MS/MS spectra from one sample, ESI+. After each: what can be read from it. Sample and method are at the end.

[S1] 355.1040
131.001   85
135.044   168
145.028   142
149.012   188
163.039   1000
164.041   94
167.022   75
Best ion formula, uncertain: C16H19O9+. This ion alone may not settle the call. Retention 2.2 min.

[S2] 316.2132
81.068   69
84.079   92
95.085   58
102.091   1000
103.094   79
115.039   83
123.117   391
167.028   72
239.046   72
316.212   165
Ion C16H30NO5+, likely [M+H]+ of C16H29NO5; structure open. A better scan would help confirm this. Retention 2.3 min.
Possible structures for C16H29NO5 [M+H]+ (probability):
- COC(=O)CCC(=O)OCCN1C(C)(C)CC(O)CC1(C)C 15%
- COC(=O)CCC(=O)OC1CC(C)(C)N(CCO)C(C)(C)C1 (in silico) 4%
- none of these 81%

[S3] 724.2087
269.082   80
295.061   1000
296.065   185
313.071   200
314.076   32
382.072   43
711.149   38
Best ion formula, uncertain: C32H38NO18+. This ion alone may not settle the call. Retention 2.3 min.

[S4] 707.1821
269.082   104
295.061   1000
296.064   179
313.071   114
Fragment formulas: 313.071 C17H13O6+, 295.061 C17H11O5+. Tentatively O=C(OC1CC(O)(C(=O)O)CC(O)C1O)C1=Cc2cc(O)c(O)cc2C(c2ccc(O)c(O)c2)C1C(=O)OC1CC(O)(C(=O)O)CC(O)C1O (C32H34O18, [M+H]+). Class: Aryltetralin lignans. Retention 2.3 min.
Possible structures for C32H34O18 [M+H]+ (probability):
- O=C(OC1CC(O)(C(=O)O)CC(O)C1O)C1=Cc2cc(O)c(O)cc2C(c2ccc(O)c(O)c2)C1C(=O)OC1CC(O)(C(=O)O)CC(O)C1O 51%
- O=C(C=Cc1cc(O)c2c(c1)C(c1ccc(O)c(O)c1)C(C(=O)OC1CC(O)(C(=O)O)CC(O)C1O)O2)OC1CC(O)(C(=O)O)CC(O)C1O 4%
- O=C(C=Cc1ccc(O)c2c1C(C(=O)OC1CC(O)(C(=O)O)CC(O)C1O)C(c1ccc(O)c(O)c1)O2)OC1CC(O)(C(=O)O)CC(O)C1O 4%
- O=C(C=Cc1cc(O)c2c(c1)C(C(=O)OC1CC(O)(C(=O)O)CC(O)C1O)C(c1ccc(O)c(O)c1)O2)OC1CC(O)(C(=O)O)CC(O)C1O 3%
- none of these 38%

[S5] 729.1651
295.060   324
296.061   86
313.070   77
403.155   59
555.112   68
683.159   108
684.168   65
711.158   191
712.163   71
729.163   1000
Mass differences fit CH2O2 to 683.159. Best ion formula, uncertain: C32H34NaO18+. A better scan would help confirm this. Retention 2.4 min.
Possible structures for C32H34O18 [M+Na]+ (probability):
- O=C(OC1CC(O)(C(=O)O)CC(O)C1O)C1=Cc2cc(O)c(O)cc2C(c2ccc(O)c(O)c2)C1C(=O)OC1CC(O)(C(=O)O)CC(O)C1O 7%
- O=C(C=Cc1cc(O)c2c(c1)C(c1ccc(O)c(O)c1)C(C(=O)OC1CC(O)(C(=O)O)CC(O)C1O)O2)OC1CC(O)(C(=O)O)CC(O)C1O 4%
- O=C(C=Cc1ccc(O)c2c1C(C(=O)OC1CC(O)(C(=O)O)CC(O)C1O)C(c1ccc(O)c(O)c1)O2)OC1CC(O)(C(=O)O)CC(O)C1O 4%
- O=C(C=Cc1ccc(O)c(O)c1-c1c(C=CC(=O)OC2CC(O)(C(=O)O)CC(O)C2O)ccc(O)c1O)OC1CC(O)(C(=O)O)CC(O)C1O 3%
- O=C(C=Cc1cc(O)c2c(c1)C(C(=O)OC1CC(O)(C(=O)O)CC(O)C1O)C(c1ccc(O)c(O)c1)O2)OC1CC(O)(C(=O)O)CC(O)C1O 3%
- none of these 79%

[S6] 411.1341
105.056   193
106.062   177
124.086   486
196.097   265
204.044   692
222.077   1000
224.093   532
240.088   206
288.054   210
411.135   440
Peaks explained: 222.077 C11H12NO4+, 124.086 C6H10N3+. Ion C17H23N4O6S+, likely [M+H]+ of C17H22N4O6S; structure open. Retention 2.5 min.
Possible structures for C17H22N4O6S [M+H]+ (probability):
- Cc1cc(C)nc(NS(=O)(=O)c2ccc(NCC(=O)C(O)C(O)CO)cc2)n1 (in silico) 11%
- none of these 89%

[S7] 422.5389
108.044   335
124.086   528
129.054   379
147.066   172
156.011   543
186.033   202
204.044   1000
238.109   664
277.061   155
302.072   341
By mass alone: 124.086 C6H10N3+. Retention 2.5 min.

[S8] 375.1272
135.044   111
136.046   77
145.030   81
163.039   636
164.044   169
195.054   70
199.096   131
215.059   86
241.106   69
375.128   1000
Assigned ions: 241.106 C12H17O5+, 199.096 C10H15O4+, 163.039 C9H7O3+, 135.044 C8H7O2+. Best ion formula, uncertain: C14H24NaO10+. Retention 2.6 min.

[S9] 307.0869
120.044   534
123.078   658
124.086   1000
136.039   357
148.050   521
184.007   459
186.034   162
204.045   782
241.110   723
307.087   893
Fragments: 184.007 C7H6NO3S+, 148.050 C7H6N3O+, 136.039 C7H6NO2+, 124.086 C6H10N3+, 120.044 C7H6NO+. Likely Cc1cc(C)nc(NS(=O)(=O)c2ccc(NC=O)cc2)n1 (C13H14N4O3S, [M+H]+). Class: Benzene and substituted derivatives. Retention 2.6 min.
Possible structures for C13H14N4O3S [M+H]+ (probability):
- Cc1cc(C)nc(NS(=O)(=O)c2ccc(NC=O)cc2)n1 72%
- none of these 28%

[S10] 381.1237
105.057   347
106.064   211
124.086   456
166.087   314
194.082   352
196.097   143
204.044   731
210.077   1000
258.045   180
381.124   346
By mass alone: 166.087 C9H12NO2+, 124.086 C6H10N3+. Formula candidates: C16H21N4O5S+, score 0.40. Retention 2.7 min.

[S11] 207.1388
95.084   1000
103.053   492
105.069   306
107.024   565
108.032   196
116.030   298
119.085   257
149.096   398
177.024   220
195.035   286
The ion is C13H19O2+. A better scan would help confirm this. Retention 2.7 min.
Possible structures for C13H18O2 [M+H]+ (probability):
- CC1=CCC2(O1)C(C)=CC(=O)CC2(C)C 9%
- 4-Oxo-b-ionone, CC(=O)C=CC1=C(C)C(=O)CCC1(C)C 3%
- none of these 88%

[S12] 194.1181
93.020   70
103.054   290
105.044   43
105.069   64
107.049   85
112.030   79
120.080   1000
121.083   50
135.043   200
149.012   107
Mass differences fit C3H9N to 135.043, C3H9NO2 to 103.054. Fragments: 135.043 C8H7O2+, 120.080 C8H10N+, 107.049 C7H7O+, 103.054 C8H7+. Tentatively Ethyl L-phenylalanate, CCOC(=O)C(N)Cc1ccccc1 (C11H15NO2, [M+H]+). Retention 2.8 min.
Possible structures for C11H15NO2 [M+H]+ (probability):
- Ethyl L-phenylalanate, CCOC(=O)C(N)Cc1ccccc1 62%
- none of these 38%

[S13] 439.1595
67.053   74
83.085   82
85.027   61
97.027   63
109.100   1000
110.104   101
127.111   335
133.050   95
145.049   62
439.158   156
Best ion formula, uncertain: C19H28NaO10+. This ion alone may not settle the call. Retention 2.9 min.

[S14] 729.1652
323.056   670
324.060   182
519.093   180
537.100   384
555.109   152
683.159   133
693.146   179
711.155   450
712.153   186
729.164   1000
Mass differences fit CH2O2 to 683.159. Main product ions: 711.155 C32H32NaO17+, 323.056 C18H11O6+. Best ion formula, uncertain: C32H34NaO18+. Retention 2.9 min.
Possible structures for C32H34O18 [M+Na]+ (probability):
- O=C(OC1CC(O)(C(=O)O)CC(O)C1O)C1=Cc2cc(O)c(O)cc2C(c2ccc(O)c(O)c2)C1C(=O)OC1CC(O)(C(=O)O)CC(O)C1O 14%
- O=C(C=Cc1cc(O)c2c(c1)C(C(=O)OC1CC(O)(C(=O)O)CC(O)C1O)C(c1ccc(O)c(O)c1)O2)OC1CC(O)(C(=O)O)CC(O)C1O 7%
- O=C(C=Cc1cc(O)c2c(c1)C(c1ccc(O)c(O)c1)C(C(=O)OC1CC(O)(C(=O)O)CC(O)C1O)O2)OC1CC(O)(C(=O)O)CC(O)C1O 5%
- O=C(C=Cc1cc(O)c(O)c(-c2cc(C=CC(=O)OC3CC(O)(C(=O)O)CC(O)C3O)cc(O)c2O)c1)OC1CC(O)(C(=O)O)CC(O)C1O 4%
- O=C(C=Cc1ccc(O)c2c1C(C(=O)OC1CC(O)(C(=O)O)CC(O)C1O)C(c1ccc(O)c(O)c1)O2)OC1CC(O)(C(=O)O)CC(O)C1O 3%
- none of these 67%

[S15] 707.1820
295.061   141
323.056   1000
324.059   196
Best ion formula, uncertain: C32H35O18+. Retention 2.9 min.

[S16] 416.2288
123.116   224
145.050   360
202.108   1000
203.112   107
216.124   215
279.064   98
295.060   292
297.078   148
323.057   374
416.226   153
Ion C20H34NO8+, likely [M+H]+ of C20H33NO8; structure open. A better scan would help confirm this. Retention 2.9 min.

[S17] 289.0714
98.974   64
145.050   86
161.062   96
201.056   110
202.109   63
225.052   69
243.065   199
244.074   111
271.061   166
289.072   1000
Mass differences fit CH2O2 to 243.065. Retention 3.0 min.

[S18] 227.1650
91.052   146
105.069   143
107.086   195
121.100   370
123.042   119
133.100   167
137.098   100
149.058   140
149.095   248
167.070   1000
Best ion formula, uncertain: C13H23O3+. The call may need more than this one scan. Some main peaks are unassigned, so the spectrum may be mixed. Retention 3.1 min.

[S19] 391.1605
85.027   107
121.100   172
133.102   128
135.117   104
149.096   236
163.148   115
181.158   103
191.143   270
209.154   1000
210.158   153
By mass alone: 163.148 C12H19+, 149.096 C10H13O+, 135.117 C10H15+, 133.102 C10H13+, 121.100 C9H13+. Retention 3.1 min.

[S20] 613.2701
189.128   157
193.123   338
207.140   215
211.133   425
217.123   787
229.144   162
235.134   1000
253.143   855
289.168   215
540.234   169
Ion C26H45O16+, likely [M+H]+ of C26H44O16; structure open. This ion alone may not settle the call. Retention 3.1 min.

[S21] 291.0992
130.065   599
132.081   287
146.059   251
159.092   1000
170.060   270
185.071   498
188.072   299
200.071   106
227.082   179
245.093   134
Mass differences fit CH2O2 to 245.093, CH2O2 + H2O to 227.082. Fragment formulas: 185.071 C11H9N2O+, 159.092 C10H11N2+, 130.065 C9H8N+. Tentatively Malonyltryptophan, O=C(O)CC(=O)NC(Cc1c[nH]c2ccccc12)C(=O)O (C14H14N2O5, [M+H]+). Class: Carboxylic acids and derivatives. Retention 3.1 min.
Possible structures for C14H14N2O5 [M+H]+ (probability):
- Malonyltryptophan, O=C(O)CC(=O)NC(Cc1c[nH]c2ccccc12)C(=O)O 66%
- none of these 34%

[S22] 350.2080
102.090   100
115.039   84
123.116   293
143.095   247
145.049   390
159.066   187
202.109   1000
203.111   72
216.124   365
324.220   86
Ion C18H28N3O4+, likely [M+H]+ of C18H27N3O4; structure open. A better scan would help confirm this. Retention 3.2 min.

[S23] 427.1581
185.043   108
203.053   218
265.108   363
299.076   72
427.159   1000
Fragment formulas: 299.076 C13H15O8+, 203.053 C6H12NaO6+, 185.043 C8H9O5+. Ion C18H28NaO10+, likely [M+Na]+ of C18H28O10; structure open. Retention 3.2 min.
Possible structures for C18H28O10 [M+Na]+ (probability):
- CC(=CC=CCC(C)C(CC(=O)O)OC1OC(CO)C(O)C(O)C1O)C(=O)O 10%
- COc1cc(C(O)C(C)OC2OC(CO)C(O)C(O)C2O)cc(OC)c1OC 4%
- none of these 86%

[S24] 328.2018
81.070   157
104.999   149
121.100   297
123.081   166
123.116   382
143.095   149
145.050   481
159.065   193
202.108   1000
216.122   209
By mass alone: 123.081 C8H11O+, 121.100 C9H13+, 81.070 C6H9+. Retention 3.3 min.

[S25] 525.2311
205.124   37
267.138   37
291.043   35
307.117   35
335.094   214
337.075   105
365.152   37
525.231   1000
Ion C24H38NaO11+, likely [M+Na]+ of C24H38O11; structure open. A better scan would help confirm this. Retention 3.3 min.
Possible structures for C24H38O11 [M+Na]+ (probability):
- CC1=C(C=CC(C)OC2OC(COC3OCC(O)C(O)C3O)C(O)C(O)C2O)C(C)(C)CC(=O)C1 14%
- CC(=O)C=CC1=C(C)CC(OC2OC(COC3OCC(O)(CO)C3O)C(O)C(O)C2O)CC1(C)C 4%
- CC(=O)C=CC1=C(C)C(OC2OC(COC3OC(CO)C(O)C3O)C(O)C(O)C2O)CCC1(C)C 4%
- none of these 78%

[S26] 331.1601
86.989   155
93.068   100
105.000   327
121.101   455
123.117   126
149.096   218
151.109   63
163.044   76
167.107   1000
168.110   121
By mass alone: 123.117 C9H15+, 121.101 C9H13+. Retention 3.3 min.

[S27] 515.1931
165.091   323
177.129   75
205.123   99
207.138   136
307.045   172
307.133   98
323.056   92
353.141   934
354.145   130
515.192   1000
Fragment formulas: 307.045 C9H16NaO8S+, 207.138 C13H19O2+, 165.091 C10H13O2+. Best ion formula, uncertain: C22H36NaO10S+. Retention 3.3 min.

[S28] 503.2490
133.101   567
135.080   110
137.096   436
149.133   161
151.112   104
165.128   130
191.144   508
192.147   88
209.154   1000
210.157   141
Assigned ions: 209.154 C13H21O2+, 191.144 C13H19O+, 165.128 C11H17O+, 149.133 C11H17+, 137.096 C9H13O+, 133.101 C10H13+. [M+H]+ of C24H38O11; a weak lead is CC1=C(C=CC(C)OC2OC(COC3OCC(O)C(O)C3O)C(O)C(O)C2O)C(C)(C)CC(=O)C1 or something close to it. Class: Fatty Acyls. Retention 3.4 min.
Possible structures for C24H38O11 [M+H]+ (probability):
- CC1=C(C=CC(C)OC2OC(COC3OCC(O)C(O)C3O)C(O)C(O)C2O)C(C)(C)CC(=O)C1 25%
- CC1=CC(=O)CC(C)(C)C1C=CC(C)OC1OC(COC2OC(CO)C(O)C2O)C(O)C(O)C1O 7%
- CC1=C(C=CC(C)OC2OC(CO)C(O)C(O)C2OC2OCC(O)(CO)C2O)C(C)(C)CC(=O)C1 5%
- 3-Oxo-alpha-ionol 9-[apiosyl-(1->6)-glucoside], CC1=CC(=O)CC(C)(C)C1C=CC(C)OC1OC(COC2OCC(O)(CO)C2O)C(O)C(O)C1O 3%
- none of these 60%

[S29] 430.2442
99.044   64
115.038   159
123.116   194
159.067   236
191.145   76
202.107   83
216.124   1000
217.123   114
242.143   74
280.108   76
Fragment formulas: 217.123 C14H17O2+, 202.107 C9H16NO4+, 123.116 C9H15+, 115.038 C5H7O3+. The ion is C21H36NO8+. Retention 3.4 min.

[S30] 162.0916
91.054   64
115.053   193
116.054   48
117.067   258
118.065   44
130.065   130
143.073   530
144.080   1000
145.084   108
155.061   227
Mass differences fit H2O to 144.080, CH4O to 130.065. Fragments: 144.080 C10H10N+, 130.065 C9H8N+, 115.053 C9H7+, 91.054 C7H7+. Likely Indole-3-ethanol, OCCc1c[nH]c2ccccc12 (C10H11NO, [M+H]+). Class: Indoles and derivatives. Retention 3.4 min.
Possible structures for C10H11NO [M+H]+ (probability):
- Indole-3-ethanol, OCCc1c[nH]c2ccccc12 77%
- none of these 23%

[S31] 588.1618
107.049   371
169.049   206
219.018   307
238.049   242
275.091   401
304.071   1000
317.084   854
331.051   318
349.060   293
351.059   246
Formula candidates: C21H36NO14P2+, score 0.28. Retention 3.5 min.

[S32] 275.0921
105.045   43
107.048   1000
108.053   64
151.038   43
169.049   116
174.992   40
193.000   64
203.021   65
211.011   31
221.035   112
Assigned ions: 169.049 C8H9O4+, 107.048 C7H7O+. Likely phloretin, O=C(CCc1ccc(O)cc1)c1c(O)cc(O)cc1O or a close isomer (C15H14O5, [M+H]+). Class: Linear 1,3-diarylpropanoids. Retention 3.5 min.
Possible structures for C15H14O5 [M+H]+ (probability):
- phloretin, O=C(CCc1ccc(O)cc1)c1c(O)cc(O)cc1O 42%
- none of these 58%

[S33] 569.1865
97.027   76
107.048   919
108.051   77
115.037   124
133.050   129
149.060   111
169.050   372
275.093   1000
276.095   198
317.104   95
Fragments: 169.050 C8H9O4+, 149.060 C9H9O2+, 133.050 C5H9O4+, 107.048 C7H7O+. The ion is C26H33O14+. Retention 3.5 min.

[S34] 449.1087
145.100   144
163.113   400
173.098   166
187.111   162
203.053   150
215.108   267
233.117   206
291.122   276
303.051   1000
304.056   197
Mass differences fit C6H10O4 to 303.051. Peaks explained: 303.051 C15H11O7+, 233.117 C14H17O3+, 187.111 C13H15O+. The ion is C21H21O11+. Retention 3.5 min.

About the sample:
Sample origin: Malus domestica
Mass spectrometer: maXis
Strain: Fuji
Material: apple cider
Repository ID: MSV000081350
